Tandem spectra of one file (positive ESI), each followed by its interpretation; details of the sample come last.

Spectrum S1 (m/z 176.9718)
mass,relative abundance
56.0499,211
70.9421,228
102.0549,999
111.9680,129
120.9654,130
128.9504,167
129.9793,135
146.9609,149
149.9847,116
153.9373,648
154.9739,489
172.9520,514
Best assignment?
Likely inorganic or metal-containing ion. Estimated probability 0.80. RT = 12.1 min

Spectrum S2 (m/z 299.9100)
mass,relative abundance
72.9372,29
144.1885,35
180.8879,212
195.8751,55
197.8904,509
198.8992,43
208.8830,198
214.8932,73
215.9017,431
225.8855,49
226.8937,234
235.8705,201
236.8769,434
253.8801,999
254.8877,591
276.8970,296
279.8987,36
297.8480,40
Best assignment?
Likely inorganic or metal-containing ion. Estimated probability 0.80. RT = 12.1 min

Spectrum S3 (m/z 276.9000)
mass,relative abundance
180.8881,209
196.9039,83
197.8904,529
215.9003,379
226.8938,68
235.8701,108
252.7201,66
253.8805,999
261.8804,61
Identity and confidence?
Likely inorganic or metal-containing ion. Estimated probability 0.80. RT = 12.1 min

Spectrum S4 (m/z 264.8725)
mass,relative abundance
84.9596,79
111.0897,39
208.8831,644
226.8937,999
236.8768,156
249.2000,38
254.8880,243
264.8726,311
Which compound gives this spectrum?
Likely inorganic or metal-containing ion. Estimated probability 0.80. RT = 12.1 min

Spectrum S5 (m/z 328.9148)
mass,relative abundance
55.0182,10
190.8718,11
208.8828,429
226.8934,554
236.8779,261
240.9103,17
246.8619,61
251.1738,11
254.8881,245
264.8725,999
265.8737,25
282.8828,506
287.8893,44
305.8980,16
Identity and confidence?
Likely inorganic or metal-containing ion. Estimated probability 0.80. RT = 12.0 min

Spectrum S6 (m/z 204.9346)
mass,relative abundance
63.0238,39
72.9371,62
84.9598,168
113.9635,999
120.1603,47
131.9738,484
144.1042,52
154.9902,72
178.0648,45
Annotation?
Likely inorganic or metal-containing ion. Estimated probability 0.80. RT = 12.2 min

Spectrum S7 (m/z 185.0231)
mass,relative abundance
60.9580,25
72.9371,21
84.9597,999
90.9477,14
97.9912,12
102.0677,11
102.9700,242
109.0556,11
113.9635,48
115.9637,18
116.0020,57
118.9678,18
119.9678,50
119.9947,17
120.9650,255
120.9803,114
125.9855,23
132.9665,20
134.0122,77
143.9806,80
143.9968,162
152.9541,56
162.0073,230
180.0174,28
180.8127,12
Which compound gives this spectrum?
Probably not a sample metabolite as such: calcium adduct ion, CaC5H9N2O3+. Estimated probability 0.93. RT = 12.0 min

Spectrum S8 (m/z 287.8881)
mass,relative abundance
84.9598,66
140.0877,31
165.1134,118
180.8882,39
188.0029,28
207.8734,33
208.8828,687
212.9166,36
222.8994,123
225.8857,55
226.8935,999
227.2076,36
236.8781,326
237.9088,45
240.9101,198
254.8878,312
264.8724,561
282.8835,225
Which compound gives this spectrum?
Likely inorganic or metal-containing ion. Estimated probability 0.80. RT = 12.0 min

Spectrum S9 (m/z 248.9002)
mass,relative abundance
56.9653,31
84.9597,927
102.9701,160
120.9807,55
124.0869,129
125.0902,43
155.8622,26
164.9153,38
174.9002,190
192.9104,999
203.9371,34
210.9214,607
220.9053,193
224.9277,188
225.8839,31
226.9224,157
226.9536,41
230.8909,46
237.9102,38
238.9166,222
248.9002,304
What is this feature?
Likely inorganic or metal-containing ion. Estimated probability 0.80. RT = 12.1 min

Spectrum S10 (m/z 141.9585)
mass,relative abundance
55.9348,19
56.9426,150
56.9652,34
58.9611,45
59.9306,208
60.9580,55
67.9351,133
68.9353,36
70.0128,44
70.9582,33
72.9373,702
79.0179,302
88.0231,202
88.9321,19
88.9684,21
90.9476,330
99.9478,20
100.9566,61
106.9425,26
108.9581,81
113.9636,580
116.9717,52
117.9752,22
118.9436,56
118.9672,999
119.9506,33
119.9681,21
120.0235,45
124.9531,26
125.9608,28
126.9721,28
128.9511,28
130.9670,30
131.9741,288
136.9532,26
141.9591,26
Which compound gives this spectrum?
Likely inorganic or metal-containing ion. Estimated probability 0.80. RT = 12.0 min

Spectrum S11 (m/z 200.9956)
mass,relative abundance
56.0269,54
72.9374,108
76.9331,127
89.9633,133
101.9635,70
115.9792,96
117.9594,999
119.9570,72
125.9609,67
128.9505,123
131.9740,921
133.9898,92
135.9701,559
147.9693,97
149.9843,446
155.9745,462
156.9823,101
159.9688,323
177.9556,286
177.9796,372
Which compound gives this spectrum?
Likely inorganic or metal-containing ion. Estimated probability 0.80. RT = 12.0 min

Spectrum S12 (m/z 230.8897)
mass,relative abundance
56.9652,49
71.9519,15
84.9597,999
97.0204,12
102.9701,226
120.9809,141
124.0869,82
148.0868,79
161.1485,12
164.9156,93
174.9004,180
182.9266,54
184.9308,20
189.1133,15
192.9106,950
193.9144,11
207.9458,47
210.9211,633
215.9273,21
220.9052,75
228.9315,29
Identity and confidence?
Likely inorganic or metal-containing ion. Estimated probability 0.80. RT = 12.1 min

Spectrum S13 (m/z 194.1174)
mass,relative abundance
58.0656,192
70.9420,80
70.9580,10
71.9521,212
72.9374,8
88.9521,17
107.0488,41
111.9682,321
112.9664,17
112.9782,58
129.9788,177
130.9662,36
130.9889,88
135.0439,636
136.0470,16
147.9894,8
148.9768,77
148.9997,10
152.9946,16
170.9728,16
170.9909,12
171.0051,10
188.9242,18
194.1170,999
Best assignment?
C11H16NO2+; most likely C11H16NO2 as [M]+. No structure assigned. RT = 12.2 min

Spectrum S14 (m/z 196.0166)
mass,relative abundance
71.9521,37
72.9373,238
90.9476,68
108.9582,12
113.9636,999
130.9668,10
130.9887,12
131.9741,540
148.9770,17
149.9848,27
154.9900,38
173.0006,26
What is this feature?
Likely inorganic or metal-containing ion. Estimated probability 0.80. RT = 12.1 min

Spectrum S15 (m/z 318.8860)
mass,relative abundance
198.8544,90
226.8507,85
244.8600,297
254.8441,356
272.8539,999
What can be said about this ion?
Likely inorganic or metal-containing ion. Estimated probability 0.80. RT = 12.1 min

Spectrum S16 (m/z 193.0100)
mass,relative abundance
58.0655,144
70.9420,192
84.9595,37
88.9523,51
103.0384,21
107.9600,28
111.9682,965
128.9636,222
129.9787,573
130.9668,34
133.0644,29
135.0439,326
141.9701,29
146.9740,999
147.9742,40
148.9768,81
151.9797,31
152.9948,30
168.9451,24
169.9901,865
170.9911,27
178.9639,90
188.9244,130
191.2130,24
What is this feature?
Likely inorganic or metal-containing ion. Estimated probability 0.80. RT = 12.1 min

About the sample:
Species: Homo sapiens
Acquired on: Q Exactive
Study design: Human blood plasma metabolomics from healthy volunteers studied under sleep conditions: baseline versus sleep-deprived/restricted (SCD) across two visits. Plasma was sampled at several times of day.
This injection: clinical group: sleep deprivation; material: blood plasma; time: Visit2; extract: methanol-water (4:1); sampling clock time: 11:15; method: C18 positive mode Q Exactive
Dataset: ONR Primary - Human-Plasma
